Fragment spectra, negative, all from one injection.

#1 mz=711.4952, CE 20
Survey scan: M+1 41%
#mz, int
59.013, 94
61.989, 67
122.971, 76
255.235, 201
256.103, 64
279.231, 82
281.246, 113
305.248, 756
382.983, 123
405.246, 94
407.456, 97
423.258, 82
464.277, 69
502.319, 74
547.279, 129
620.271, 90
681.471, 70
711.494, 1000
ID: Ion C40H72O8P-, likely [M-H]- of C40H73O8P; structure open. Elutes at 7.3 min.
Annotated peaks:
- 59.013: C2H3O2-
- 255.235: C16H31O2-
- 279.231: C18H31O2-
- 281.246: C18H33O2-
- 305.248: C20H33O2-
- 711.494: C40H72O8P- (precursor)
Possible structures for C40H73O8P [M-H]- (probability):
- CCC=CCC=CCC=CCCCCCCCCCC(=O)OC(COC(=O)CCCCCCCCCCCCCCC)COP(=O)(O)OC: 30%
- CCC=CCC=CCC=CCCCCCCCCCC(=O)OC(COC(=O)CCCCCCCCCCCCCC)COP(=O)(O)OCC: 8%
- not listed: 62%

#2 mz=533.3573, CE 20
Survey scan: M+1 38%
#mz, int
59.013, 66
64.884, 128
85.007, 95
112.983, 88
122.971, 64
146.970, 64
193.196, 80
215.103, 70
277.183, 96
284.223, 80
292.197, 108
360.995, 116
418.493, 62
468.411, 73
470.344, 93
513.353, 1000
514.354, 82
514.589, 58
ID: Mass differences fit HF to 513.353. Elutes at 7.3 min.

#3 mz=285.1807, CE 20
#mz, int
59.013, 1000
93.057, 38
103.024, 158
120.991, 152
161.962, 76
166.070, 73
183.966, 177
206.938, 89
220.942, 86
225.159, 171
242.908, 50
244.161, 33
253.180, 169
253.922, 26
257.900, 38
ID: Candidate ion formulas, none certain: C14H25N2O4-, score 0.15. The spectrum may be mixed. Elutes at 6.8 min.

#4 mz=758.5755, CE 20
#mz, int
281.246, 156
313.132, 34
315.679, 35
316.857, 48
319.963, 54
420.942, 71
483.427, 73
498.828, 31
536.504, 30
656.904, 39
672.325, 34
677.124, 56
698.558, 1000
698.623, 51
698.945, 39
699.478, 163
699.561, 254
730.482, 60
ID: Mass differences fit C2H4O2 to 698.558. Candidate ion formulas, none certain: C42H81NO8P-, score 0.33. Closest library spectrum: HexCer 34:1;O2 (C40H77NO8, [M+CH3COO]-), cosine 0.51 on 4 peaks; too weak to name it. The spectrum may be mixed. Elutes at 7.4 min.

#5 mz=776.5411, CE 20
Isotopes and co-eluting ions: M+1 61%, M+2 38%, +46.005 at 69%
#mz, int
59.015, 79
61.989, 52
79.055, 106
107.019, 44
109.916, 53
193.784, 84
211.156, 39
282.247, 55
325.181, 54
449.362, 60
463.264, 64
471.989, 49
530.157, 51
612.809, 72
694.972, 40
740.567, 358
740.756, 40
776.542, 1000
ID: Mass differences fit HCl to 740.567. Elutes at 7.3 min.

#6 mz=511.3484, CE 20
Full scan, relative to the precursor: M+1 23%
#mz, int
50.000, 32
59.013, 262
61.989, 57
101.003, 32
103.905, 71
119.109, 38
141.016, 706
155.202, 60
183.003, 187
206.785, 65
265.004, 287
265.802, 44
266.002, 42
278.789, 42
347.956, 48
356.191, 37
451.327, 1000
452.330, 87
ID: Mass differences fit C2H4O2 to 451.327. Elutes at 6.9 min.

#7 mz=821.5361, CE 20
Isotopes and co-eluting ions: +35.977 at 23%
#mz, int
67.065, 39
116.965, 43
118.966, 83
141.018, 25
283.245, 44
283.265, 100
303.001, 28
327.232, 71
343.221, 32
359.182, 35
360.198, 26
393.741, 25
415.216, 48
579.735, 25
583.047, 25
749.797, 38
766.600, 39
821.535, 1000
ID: Tentative composition C46H78O10P-. Elutes at 7.2 min.

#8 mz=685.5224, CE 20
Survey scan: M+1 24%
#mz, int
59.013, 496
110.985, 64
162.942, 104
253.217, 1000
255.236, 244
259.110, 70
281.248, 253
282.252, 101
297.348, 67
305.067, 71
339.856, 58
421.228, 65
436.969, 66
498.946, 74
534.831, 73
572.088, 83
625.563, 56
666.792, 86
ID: Candidate ion formulas, none certain: C39H74O7P-, score 0.49. Elutes at 6.7 min.

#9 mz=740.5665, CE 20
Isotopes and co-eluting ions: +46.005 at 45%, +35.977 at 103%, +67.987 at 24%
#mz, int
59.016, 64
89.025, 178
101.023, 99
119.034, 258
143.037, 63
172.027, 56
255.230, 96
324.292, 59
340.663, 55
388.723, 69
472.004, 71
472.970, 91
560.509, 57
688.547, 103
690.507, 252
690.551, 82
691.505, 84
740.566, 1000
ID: Tentative composition C42H78NO9-. Elutes at 7.3 min.
Annotated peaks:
- 89.025: C3H5O3-
- 101.023: C4H5O3-
- 119.034: C4H7O4-
- 172.027: C6H6NO5-
- 255.230: C16H31O2-
- 324.292: C20H38NO2-
- 560.509: C36H66NO3-
- 690.551: C38H76NO9- (loss of C4H2)
- 740.566: C42H78NO9- (precursor)

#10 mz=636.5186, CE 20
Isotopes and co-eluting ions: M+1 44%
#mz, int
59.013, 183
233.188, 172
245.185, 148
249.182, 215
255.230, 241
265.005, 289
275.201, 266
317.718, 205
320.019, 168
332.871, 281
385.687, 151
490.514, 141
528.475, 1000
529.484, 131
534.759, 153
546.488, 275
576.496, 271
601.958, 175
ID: Tentative composition C38H70NO6-. Elutes at 6.9 min.
Annotated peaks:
- 59.013: C2H3O2-
- 233.188: C16H25O-
- 255.230: C16H31O2-
- 275.201: C18H27O2-
- 528.475: C35H62NO2-
- 529.484: C32H65O5-
- 546.488: C35H64NO3- (loss of C3H6O3)
- 576.496: C36H66NO4- (loss of C2H4O2)

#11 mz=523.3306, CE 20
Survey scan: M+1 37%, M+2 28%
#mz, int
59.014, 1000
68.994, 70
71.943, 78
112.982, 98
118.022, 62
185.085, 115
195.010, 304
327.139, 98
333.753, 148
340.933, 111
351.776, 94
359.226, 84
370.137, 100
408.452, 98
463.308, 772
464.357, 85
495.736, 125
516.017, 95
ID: Mass differences fit C2H4O2 to 463.308. Elutes at 7.3 min.

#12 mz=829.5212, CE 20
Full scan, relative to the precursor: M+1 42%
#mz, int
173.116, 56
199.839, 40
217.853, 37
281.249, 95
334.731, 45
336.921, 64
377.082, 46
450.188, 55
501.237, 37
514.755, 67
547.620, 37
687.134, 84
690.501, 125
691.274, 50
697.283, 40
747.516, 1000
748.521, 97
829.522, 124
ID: Tentative composition C44H78O12P-. Elutes at 7.2 min.
Annotated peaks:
- 173.116: C9H17O3-
- 281.249: C18H33O2-
- 747.516: C40H76O10P- (loss of C4H2O2)
- 829.522: C44H78O12P- (precursor)

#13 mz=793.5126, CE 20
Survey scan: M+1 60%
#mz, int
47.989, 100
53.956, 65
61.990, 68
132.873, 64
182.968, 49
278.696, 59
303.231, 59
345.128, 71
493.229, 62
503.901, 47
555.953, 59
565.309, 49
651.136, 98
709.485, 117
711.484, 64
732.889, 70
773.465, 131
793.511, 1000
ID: Tentative composition C44H74O10P-. This ion alone may not settle the call. Elutes at 6.7 min.

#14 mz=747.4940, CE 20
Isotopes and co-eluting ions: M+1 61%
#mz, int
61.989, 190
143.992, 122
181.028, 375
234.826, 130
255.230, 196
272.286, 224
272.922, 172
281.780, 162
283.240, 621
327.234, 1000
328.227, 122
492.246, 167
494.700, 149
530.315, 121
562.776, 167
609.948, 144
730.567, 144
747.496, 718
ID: Tentative composition C43H72O8P-. Elutes at 6.7 min.
Annotated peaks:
- 255.230: C16H31O2-
- 283.240: C21H31-
- 747.496: C43H72O8P- (precursor)

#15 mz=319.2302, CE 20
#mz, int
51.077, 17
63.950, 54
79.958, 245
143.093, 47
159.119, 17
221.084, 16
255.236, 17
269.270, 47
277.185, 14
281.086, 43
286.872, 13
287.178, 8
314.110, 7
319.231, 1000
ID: Candidate ion formulas, none certain: C17H35O3S-, score 0.11. Elutes at 7.3 min.

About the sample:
Source given for the study: Mesocricetus auratus
Instrument: Agilent 6545 QTOF
Preparation in this study: Right brain hemisphere snap-frozen, lipids extracted at CEMBIO; reversed-phase UHPLC (Poroshell 120 EC-C18) with Agilent 6545 QTOF-MS, positive and negative ESI, iterative MS/MS.
Sample metadata: material: Brain; chromatography: Reversed phase; Agilent InfinityLab Poroshell 120 EC-C18 (100 x 3mm,2.7um)
Data set: Advanced Lipidomics Using UHPLC-ESI-QTOF-MS/MS Reveals Novel Lipids in Hibernating Syrian Hamsters
